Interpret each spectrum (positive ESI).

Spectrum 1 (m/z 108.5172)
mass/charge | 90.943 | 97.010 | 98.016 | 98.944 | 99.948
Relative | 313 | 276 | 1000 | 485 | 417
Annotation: Reads as inorganic or metal-containing ion. A better scan would help confirm this. Confidence 0.77. Retention 598 s.

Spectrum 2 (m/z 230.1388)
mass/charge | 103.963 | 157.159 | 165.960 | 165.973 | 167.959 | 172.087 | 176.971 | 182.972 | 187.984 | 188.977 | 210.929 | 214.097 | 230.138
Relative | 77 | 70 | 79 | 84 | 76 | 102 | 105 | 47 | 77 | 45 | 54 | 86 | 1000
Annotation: Ion formula probably C12H16N5+. This ion alone may not settle the call. Retention 599 s.

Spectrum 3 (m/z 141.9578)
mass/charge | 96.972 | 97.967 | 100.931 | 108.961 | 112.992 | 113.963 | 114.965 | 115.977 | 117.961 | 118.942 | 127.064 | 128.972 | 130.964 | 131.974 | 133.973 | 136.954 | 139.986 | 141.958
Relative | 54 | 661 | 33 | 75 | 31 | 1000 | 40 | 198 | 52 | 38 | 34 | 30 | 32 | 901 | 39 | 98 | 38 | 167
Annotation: Reads as inorganic or metal-containing ion. Confidence 0.80. Retention 601 s.

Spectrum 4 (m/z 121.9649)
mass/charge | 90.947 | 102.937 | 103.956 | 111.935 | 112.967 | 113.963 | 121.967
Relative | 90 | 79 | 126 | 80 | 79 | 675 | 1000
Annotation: Reads as inorganic or metal-containing ion. A better scan would help confirm this. Confidence 0.52. Retention 599 s.

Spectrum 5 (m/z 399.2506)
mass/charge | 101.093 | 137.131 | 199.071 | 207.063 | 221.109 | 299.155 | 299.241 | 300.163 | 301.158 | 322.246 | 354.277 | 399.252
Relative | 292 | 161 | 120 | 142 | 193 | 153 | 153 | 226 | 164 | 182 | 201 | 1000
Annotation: Ion formula probably C18H40O7P+. A better scan would help confirm this. Retention 588 s.

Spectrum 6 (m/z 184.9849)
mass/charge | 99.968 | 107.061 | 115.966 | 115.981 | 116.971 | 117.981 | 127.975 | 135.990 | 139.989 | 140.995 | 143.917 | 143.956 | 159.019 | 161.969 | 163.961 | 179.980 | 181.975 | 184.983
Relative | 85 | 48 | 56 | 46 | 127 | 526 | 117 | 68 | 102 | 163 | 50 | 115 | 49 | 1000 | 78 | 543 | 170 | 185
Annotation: Reads as inorganic or metal-containing ion. Confidence 0.80. Retention 599 s.

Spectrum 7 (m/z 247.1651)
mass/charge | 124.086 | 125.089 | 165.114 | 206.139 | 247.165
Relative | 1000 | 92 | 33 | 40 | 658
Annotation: The ion is C12H19N6+. A better scan would help confirm this. Confidence 0.91. Retention 597 s.

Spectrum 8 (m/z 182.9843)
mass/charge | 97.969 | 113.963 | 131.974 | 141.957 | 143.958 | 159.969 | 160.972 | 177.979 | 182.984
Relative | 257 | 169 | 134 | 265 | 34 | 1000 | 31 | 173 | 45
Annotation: Reads as inorganic or metal-containing ion. Confidence 0.80. Retention 600 s.

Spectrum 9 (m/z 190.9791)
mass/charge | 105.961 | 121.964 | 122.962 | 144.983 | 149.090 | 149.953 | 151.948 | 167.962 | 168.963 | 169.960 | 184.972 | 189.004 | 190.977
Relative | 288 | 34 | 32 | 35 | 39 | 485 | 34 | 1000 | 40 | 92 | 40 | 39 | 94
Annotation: Reads as inorganic or metal-containing ion. Confidence 0.80. Retention 599 s.

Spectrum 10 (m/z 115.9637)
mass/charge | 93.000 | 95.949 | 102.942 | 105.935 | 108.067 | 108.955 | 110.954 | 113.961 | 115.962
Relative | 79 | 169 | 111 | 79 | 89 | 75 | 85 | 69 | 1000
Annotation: Reads as inorganic or metal-containing ion. A better scan would help confirm this. Confidence 0.76. Retention 599 s.

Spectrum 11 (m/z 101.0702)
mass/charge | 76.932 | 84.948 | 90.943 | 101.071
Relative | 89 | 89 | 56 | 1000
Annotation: Ion formula probably C4H9N2O+. Retention 597 s.

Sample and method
Organism or sample type: Homo sapiens
Instrument: maXis
Study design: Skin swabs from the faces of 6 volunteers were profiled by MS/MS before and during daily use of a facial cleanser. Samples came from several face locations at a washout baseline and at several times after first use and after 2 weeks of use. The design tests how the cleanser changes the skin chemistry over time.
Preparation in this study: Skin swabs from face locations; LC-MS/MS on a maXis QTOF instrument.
Material: facial skin swab
Time: day 14, 88 hours after use
Treatment: Colgate facial cleanser
Data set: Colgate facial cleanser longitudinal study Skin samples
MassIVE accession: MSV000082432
